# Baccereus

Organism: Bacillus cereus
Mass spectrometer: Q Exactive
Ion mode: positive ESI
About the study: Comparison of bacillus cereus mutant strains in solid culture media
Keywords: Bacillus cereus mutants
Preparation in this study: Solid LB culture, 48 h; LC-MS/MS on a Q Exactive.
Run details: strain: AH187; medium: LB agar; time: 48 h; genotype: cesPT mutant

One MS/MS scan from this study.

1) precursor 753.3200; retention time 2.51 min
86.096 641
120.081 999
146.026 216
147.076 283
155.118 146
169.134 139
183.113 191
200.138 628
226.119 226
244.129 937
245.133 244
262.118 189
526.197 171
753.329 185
Low-mass fragments fit 169.134 C9H17N2O+, 155.118 C8H15N2O+, 147.076 C5H11N2O3+, 120.081 C8H10N+, 86.096 C5H12N+. Commonly read as 120.081 (phenylalanine immonium), 86.096 (leucine or isoleucine immonium), though other structures fit. No confident formula. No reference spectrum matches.
